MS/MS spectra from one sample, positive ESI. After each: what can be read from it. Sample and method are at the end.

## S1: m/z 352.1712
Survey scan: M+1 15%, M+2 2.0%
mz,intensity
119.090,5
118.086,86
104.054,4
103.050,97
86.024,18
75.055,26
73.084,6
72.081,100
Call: Candidate ion formulas, none certain: C13H26N3O8+, score 0.75. Top candidate: [M+H]+ of C13H25N3O8. Assuming C13H26N3O8+: main product ions: 118.086 C5H12NO2+, 103.050 C3H7N2O2+, 86.024 C3H4NO2+, 75.055 C2H7N2O+, 72.081 C4H10N+. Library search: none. Retention 727 s. Energy setting: 53.

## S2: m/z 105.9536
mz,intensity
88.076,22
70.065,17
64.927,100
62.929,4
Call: No formula scored well. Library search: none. Retention 729 s. Energy setting: 53.

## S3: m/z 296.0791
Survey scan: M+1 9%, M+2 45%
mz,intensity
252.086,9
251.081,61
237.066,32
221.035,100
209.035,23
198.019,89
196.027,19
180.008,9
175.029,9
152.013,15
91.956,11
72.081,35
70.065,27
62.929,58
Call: Small ions: 72.081 C4H10N+, 70.065 C4H8N+. No formula scored well. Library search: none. Retention 730 s. Energy setting: 53.

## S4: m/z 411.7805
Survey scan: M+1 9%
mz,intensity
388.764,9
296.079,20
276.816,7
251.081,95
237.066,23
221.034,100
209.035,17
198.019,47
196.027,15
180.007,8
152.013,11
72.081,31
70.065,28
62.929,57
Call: Small ions: 72.081 C4H10N+, 70.065 C4H8N+. No formula scored well. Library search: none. Retention 727 s. Energy setting: 53.

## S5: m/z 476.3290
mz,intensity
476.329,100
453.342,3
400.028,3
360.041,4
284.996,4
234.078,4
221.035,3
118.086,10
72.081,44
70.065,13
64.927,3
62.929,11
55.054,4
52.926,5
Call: Small ions: 118.086 C5H12NO2+, 72.081 C4H10N+, 70.065 C4H8N+, 55.054 C4H7+. No formula scored well. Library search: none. The spectrum may be mixed. Retention 727 s. Energy setting: 53.

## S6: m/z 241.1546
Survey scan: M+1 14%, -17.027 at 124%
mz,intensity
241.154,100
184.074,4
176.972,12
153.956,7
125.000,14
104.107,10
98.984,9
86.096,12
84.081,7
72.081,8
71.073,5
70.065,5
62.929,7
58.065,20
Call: Tentative composition C12H21N2O3+. Retention 726 s. Energy setting: 53.
Peaks:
58.065 = C3H8N+
70.065 = C4H8N+
72.081 = C4H10N+
84.081 = C5H10N+
86.096 = C5H12N+
104.107 = C5H14NO+
241.154 = C12H21N2O3+ (precursor)

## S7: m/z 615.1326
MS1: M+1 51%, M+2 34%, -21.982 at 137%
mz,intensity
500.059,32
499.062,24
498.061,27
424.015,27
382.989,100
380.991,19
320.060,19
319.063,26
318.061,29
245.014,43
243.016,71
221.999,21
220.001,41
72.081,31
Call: Small ions: 72.081 C4H10N+. No formula scored well. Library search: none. Retention 728 s. Energy setting: 53.

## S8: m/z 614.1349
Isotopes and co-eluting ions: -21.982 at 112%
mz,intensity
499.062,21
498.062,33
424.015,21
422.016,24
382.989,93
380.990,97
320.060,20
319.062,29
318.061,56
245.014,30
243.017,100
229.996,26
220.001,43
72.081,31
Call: Small ions: 72.081 C4H10N+. No formula scored well. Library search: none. Retention 728 s. Energy setting: 53.

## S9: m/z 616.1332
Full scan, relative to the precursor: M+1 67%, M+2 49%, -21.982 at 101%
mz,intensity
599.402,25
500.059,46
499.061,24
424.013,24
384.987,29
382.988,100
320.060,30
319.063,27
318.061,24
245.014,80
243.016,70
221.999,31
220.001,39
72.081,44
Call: Small ions: 72.081 C4H10N+. No formula scored well. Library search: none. Retention 728 s. Energy setting: 53.

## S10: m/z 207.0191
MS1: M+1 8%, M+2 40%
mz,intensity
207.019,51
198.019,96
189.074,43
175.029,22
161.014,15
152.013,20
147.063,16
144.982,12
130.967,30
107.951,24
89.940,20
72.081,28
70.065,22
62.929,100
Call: Neutral losses: CH2O2 to 161.014. No formula scored well. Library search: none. Retention 730 s. Energy setting: 53.

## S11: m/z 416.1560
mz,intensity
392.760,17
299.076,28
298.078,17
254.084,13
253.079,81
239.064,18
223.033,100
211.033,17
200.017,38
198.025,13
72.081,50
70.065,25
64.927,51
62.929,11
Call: Small ions: 72.081 C4H10N+, 70.065 C4H8N+. No formula scored well. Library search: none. The spectrum may be mixed. Retention 727 s. Energy setting: 53.

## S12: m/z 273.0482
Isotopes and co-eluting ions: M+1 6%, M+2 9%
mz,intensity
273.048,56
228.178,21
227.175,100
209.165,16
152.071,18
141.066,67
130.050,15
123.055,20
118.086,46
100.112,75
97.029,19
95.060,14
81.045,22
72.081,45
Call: Small ions: 130.050 C5H8NO3+, 123.055 C6H7N2O+, 118.086 C5H12NO2+, 97.029 C5H5O2+, 95.060 C5H7N2+, 81.045 C4H5N2+, 72.081 C4H10N+. No formula scored well. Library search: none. Retention 726 s. Energy setting: 53.

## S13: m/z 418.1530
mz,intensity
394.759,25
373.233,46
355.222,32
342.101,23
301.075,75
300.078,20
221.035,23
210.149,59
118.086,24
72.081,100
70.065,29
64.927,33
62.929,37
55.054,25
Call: Small ions: 118.086 C5H12NO2+, 72.081 C4H10N+, 70.065 C4H8N+, 55.054 C4H7+. Candidate ion formulas, none certain: C21H25ClN3O4+, score 0.25. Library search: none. The spectrum may be mixed. Retention 731 s. Energy setting: 53.

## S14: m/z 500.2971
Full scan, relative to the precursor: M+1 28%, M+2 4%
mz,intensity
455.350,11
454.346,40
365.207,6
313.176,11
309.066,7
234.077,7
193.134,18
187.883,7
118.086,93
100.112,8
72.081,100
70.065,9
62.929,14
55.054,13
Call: Small ions: 118.086 C5H12NO2+, 100.112 C6H14N+, 72.081 C4H10N+, 70.065 C4H8N+, 55.054 C4H7+. No formula scored well. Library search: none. Retention 731 s. Energy setting: 53.

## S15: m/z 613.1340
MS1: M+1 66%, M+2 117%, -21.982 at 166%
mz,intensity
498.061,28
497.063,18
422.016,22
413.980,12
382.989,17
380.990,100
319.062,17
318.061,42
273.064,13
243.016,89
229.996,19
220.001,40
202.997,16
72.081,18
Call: Small ions: 72.081 C4H10N+. No formula scored well. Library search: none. Retention 728 s. Energy setting: 53.

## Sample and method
Acquired on: Thermo Q Exactive Orbitrap
Study design: Ovarian cancer cell lines OVCAR-5 and CaOV3 and their carboplatin-resistant derivatives were compared by untargeted metabolomics to find features of chemoresistance. Media-only controls, extraction blanks and pooled QCs were also run.
Method: MS/MS positive mode
Run type: pooled QC
This injection: material: Cultured cells; chromatography: HILIC; SeQuant ZIC-pHILIC (150 x 4.2 mm, 5 um)
Dataset: Chemoresistant Cancer Cell Lines are Characterized by Migratory, Amino Acid Metabolism, Protein Catabolism and IFN1 Signalling Perturbations
Repository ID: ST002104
